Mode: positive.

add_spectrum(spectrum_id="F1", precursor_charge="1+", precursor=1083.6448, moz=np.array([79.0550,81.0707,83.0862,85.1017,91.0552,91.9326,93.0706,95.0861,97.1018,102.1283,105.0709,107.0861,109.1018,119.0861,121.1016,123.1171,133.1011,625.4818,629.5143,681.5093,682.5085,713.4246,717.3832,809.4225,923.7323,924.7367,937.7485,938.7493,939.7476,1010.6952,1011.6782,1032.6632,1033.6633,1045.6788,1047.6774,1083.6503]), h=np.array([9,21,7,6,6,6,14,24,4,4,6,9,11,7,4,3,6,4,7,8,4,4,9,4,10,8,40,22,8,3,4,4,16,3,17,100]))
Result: Neutral losses: HCl to 1047.6774. Fragments with one fitting formula: 123.1171 C9H15+, 121.1016 C9H13+, 119.0861 C9H11+, 109.1018 C8H13+, 107.0861 C8H11+, 105.0709 C8H9+, 102.1283 C6H16N+, 97.1018 C7H13+, 95.0861 C7H11+, 93.0706 C7H9+, 91.0552 C7H7+, 85.1017 C6H13+, 83.0862 C6H11+, 81.0707 C6H9+, 79.0550 C6H7+. It comes off at 15.1 min.

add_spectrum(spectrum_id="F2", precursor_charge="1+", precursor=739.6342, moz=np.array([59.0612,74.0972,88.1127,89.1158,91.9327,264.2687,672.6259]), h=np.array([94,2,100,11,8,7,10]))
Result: Fragments with one fitting formula: 88.1127 C5H14N+, 59.0612 C2H7N2+. It comes off at 15.1 min.

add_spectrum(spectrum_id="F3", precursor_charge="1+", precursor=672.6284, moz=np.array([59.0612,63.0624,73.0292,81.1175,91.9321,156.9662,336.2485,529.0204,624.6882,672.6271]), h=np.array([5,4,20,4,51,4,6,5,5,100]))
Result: Composition C42H83NNaO3+; not identified further. This ion alone may not settle the call. It comes off at 15.2 min.

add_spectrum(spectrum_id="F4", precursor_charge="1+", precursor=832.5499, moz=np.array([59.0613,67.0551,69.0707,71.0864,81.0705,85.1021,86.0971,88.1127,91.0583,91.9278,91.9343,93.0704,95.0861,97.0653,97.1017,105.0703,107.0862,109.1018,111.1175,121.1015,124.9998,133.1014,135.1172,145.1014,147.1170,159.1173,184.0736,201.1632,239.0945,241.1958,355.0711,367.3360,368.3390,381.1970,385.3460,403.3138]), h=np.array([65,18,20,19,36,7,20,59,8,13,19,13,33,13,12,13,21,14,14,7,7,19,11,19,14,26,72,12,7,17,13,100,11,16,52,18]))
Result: Fragments with one fitting formula: 159.1173 C12H15+, 135.1172 C10H15+, 133.1014 C10H13+, 121.1015 C9H13+, 111.1175 C8H15+, 109.1018 C8H13+, 107.0862 C8H11+, 105.0703 C8H9+, 97.1017 C7H13+, 95.0861 C7H11+, 93.0704 C7H9+, 88.1127 C5H14N+, 86.0971 C5H12N+, 85.1021 C6H13+, 81.0705 C6H9+, 71.0864 C5H11+, 69.0707 C5H9+, 67.0551 C5H7+, 59.0613 C2H7N2+. It comes off at 15.1 min.

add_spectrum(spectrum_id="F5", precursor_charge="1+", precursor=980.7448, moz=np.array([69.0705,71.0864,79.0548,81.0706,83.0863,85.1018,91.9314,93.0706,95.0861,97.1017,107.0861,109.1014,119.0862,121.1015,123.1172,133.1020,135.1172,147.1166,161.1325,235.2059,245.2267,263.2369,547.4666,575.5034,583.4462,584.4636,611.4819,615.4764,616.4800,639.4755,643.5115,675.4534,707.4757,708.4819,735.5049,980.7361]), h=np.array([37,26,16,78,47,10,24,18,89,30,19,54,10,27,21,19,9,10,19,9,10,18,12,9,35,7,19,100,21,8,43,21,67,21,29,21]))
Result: Fragments with one fitting formula: 135.1172 C10H15+, 133.1020 C10H13+, 123.1172 C9H15+, 121.1015 C9H13+, 119.0862 C9H11+, 109.1014 C8H13+, 107.0861 C8H11+, 97.1017 C7H13+, 95.0861 C7H11+, 93.0706 C7H9+, 85.1018 C6H13+, 83.0863 C6H11+, 81.0706 C6H9+, 79.0548 C6H7+, 71.0864 C5H11+, 69.0705 C5H9+. It comes off at 15.2 min.

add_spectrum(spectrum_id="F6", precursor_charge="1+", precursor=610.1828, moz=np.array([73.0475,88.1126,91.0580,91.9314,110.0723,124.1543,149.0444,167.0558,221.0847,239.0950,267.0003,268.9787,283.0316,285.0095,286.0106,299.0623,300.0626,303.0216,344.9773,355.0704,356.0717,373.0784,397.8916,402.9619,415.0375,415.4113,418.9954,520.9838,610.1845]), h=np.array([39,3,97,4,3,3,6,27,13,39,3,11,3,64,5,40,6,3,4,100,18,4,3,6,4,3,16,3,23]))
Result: Reads as siloxane background ion. (p = 0.95). It comes off at 15.1 min.

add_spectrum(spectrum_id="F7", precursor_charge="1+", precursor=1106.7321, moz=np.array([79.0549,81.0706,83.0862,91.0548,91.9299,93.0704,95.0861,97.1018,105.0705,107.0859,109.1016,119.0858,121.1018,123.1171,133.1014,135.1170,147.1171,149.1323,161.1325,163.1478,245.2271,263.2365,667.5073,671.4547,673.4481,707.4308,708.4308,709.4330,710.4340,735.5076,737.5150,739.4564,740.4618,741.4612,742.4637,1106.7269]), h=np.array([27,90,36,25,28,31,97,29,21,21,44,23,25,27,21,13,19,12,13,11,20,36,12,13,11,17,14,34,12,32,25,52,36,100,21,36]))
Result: Fragments with one fitting formula: 133.1014 C10H13+, 123.1171 C9H15+, 121.1018 C9H13+, 119.0858 C9H11+, 109.1016 C8H13+, 107.0859 C8H11+, 105.0705 C8H9+, 97.1018 C7H13+, 95.0861 C7H11+, 93.0704 C7H9+, 91.0548 C7H7+, 83.0862 C6H11+, 81.0706 C6H9+, 79.0549 C6H7+. It comes off at 15.2 min.

add_spectrum(spectrum_id="F8", precursor_charge="1+", precursor=624.6279, moz=np.array([57.0708,69.0706,70.0659,71.0863,81.0706,83.0863,85.1018,88.0764,91.9308,95.0860,102.0920,225.0425,239.0954,311.2946,312.2982,339.3258,340.3576,341.3604,358.3679,624.6293]), h=np.array([7,2,6,6,2,2,3,14,4,3,11,2,3,66,6,2,71,9,5,100]), ann=["C4H9+","","C4H8N+","C5H11+","","","","C4H10NO+","","C7H11+","C5H12NO+","","","C20H39O2+","","","C22H46NO+","","C22H48NO2+","precursor"])
Result: Tentatively 2-[2-hydroxyethyl(octadecyl)amino]ethyl octadecanoate, CCCCCCCCCCCCCCCCCCN(CCO)CCOC(=O)CCCCCCCCCCCCCCCCC or a related isomer (C40H81NO3, [M+H]+). (p = 0.70). It comes off at 15.0 min.
Candidates for C40H81NO3 [M+H]+, with the chance of each: 2-[2-hydroxyethyl(octadecyl)amino]ethyl octadecanoate, CCCCCCCCCCCCCCCCCCN(CCO)CCOC(=O)CCCCCCCCCCCCCCCCC: 70%; other: 30%

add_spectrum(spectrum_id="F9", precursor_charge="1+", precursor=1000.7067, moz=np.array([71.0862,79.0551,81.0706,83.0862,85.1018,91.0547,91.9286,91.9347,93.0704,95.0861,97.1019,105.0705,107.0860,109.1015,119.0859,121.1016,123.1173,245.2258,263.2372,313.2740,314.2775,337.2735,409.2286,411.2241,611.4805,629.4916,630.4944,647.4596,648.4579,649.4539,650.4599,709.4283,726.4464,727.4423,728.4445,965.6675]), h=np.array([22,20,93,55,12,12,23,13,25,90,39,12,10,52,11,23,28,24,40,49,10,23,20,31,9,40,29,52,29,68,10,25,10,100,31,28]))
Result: Fragments with one fitting formula: 123.1173 C9H15+, 121.1016 C9H13+, 119.0859 C9H11+, 109.1015 C8H13+, 107.0860 C8H11+, 105.0705 C8H9+, 97.1019 C7H13+, 95.0861 C7H11+, 93.0704 C7H9+, 91.0547 C7H7+, 85.1018 C6H13+, 83.0862 C6H11+, 81.0706 C6H9+, 79.0551 C6H7+, 71.0862 C5H11+. It comes off at 15.1 min.

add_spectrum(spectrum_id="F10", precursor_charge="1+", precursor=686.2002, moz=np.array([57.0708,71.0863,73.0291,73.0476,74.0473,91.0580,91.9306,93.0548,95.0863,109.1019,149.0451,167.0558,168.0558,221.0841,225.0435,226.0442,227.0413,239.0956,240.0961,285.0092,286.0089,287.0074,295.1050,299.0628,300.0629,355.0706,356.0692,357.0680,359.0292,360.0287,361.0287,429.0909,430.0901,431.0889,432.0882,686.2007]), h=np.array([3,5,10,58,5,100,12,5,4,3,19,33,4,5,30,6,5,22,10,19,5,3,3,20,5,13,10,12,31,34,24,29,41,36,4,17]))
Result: Reads as siloxane background ion. (p = 0.95). It comes off at 15.1 min.

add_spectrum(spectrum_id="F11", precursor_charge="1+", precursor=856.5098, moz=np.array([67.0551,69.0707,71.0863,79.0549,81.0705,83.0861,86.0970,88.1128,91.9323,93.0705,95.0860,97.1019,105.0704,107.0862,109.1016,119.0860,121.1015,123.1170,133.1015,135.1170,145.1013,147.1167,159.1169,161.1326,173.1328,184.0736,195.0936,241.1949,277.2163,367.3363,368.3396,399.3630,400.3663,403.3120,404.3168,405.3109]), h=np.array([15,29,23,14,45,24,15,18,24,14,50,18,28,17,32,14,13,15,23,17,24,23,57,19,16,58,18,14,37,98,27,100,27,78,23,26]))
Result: Fragments with one fitting formula: 133.1015 C10H13+, 123.1170 C9H15+, 121.1015 C9H13+, 119.0860 C9H11+, 109.1016 C8H13+, 107.0862 C8H11+, 105.0704 C8H9+, 97.1019 C7H13+, 95.0860 C7H11+, 93.0705 C7H9+, 88.1128 C5H14N+, 86.0970 C5H12N+, 83.0861 C6H11+, 81.0705 C6H9+, 79.0549 C6H7+, 71.0863 C5H11+, 69.0707 C5H9+, 67.0551 C5H7+. It comes off at 15.1 min.

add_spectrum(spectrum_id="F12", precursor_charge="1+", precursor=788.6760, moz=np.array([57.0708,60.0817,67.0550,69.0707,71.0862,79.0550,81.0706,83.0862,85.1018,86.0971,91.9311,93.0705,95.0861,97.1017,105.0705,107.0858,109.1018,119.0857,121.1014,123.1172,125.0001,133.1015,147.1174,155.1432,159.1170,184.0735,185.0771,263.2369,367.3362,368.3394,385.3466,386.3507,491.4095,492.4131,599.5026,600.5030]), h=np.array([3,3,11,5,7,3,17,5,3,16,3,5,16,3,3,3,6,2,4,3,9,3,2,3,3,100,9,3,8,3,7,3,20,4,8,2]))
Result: Fragments with one fitting formula: 109.1018 C8H13+, 95.0861 C7H11+, 86.0971 C5H12N+, 81.0706 C6H9+, 71.0862 C5H11+, 69.0707 C5H9+, 67.0550 C5H7+. It comes off at 15.1 min.

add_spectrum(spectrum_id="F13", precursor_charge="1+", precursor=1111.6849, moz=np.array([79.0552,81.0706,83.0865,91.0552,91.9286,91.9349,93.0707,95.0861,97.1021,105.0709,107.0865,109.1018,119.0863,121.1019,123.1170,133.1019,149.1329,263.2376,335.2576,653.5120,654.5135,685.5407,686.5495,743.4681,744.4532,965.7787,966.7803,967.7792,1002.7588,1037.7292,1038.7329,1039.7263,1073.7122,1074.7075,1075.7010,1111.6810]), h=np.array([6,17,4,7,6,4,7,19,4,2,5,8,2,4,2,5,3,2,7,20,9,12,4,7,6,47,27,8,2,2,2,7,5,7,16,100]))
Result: Fragments with one fitting formula: 149.1329 C11H17+, 133.1019 C10H13+, 121.1019 C9H13+, 109.1018 C8H13+, 107.0865 C8H11+, 97.1021 C7H13+, 95.0861 C7H11+, 93.0707 C7H9+, 91.0552 C7H7+, 83.0865 C6H11+, 81.0706 C6H9+, 79.0552 C6H7+. It comes off at 15.2 min.

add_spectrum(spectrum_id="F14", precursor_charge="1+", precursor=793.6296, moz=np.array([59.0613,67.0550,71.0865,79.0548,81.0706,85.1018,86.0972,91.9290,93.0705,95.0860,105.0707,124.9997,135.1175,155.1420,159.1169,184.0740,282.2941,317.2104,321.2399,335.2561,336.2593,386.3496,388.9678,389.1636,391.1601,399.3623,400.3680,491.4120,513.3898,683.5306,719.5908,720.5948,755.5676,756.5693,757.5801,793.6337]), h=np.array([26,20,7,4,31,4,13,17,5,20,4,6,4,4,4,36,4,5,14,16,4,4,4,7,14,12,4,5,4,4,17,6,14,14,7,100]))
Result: Fragments with one fitting formula: 135.1175 C10H15+, 105.0707 C8H9+, 95.0860 C7H11+, 93.0705 C7H9+, 86.0972 C5H12N+, 85.1018 C6H13+, 81.0706 C6H9+, 79.0548 C6H7+, 71.0865 C5H11+, 67.0550 C5H7+, 59.0613 C2H7N2+. It comes off at 15.1 min.

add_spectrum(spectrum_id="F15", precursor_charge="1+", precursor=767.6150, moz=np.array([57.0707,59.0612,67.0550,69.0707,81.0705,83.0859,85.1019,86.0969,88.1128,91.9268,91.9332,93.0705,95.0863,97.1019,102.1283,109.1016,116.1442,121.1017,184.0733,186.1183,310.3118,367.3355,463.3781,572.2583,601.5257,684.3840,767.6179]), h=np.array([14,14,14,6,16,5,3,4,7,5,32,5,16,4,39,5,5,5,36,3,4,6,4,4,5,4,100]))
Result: Fragments with one fitting formula: 121.1017 C9H13+, 116.1442 C7H18N+, 109.1016 C8H13+, 102.1283 C6H16N+, 97.1019 C7H13+, 95.0863 C7H11+, 93.0705 C7H9+, 88.1128 C5H14N+, 86.0969 C5H12N+, 85.1019 C6H13+, 83.0859 C6H11+, 81.0705 C6H9+, 69.0707 C5H9+, 67.0550 C5H7+, 59.0612 C2H7N2+, 57.0707 C4H9+. It comes off at 15.1 min.

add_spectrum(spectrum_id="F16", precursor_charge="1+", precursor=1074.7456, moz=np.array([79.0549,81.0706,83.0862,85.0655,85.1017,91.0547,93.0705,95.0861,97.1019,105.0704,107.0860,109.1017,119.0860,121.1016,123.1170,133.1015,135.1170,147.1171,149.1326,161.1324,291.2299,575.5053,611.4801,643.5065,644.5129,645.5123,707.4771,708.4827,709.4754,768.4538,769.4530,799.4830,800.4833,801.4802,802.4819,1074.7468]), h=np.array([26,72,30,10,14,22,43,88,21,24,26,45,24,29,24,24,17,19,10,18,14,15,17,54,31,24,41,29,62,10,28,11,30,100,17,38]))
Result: Fragments with one fitting formula: 147.1171 C11H15+, 133.1015 C10H13+, 123.1170 C9H15+, 121.1016 C9H13+, 119.0860 C9H11+, 109.1017 C8H13+, 107.0860 C8H11+, 105.0704 C8H9+, 97.1019 C7H13+, 95.0861 C7H11+, 93.0705 C7H9+, 91.0547 C7H7+, 85.1017 C6H13+, 83.0862 C6H11+, 81.0706 C6H9+, 79.0549 C6H7+. It comes off at 15.0 min.

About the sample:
Sample origin: Homo sapiens
MS platform: Q-Exactive
Preparation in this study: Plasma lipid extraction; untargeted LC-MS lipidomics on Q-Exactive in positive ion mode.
Method: positive mode LC-MS, Q-Exactive
Clinical group: early-stage lung cancer
Material: plasma
Data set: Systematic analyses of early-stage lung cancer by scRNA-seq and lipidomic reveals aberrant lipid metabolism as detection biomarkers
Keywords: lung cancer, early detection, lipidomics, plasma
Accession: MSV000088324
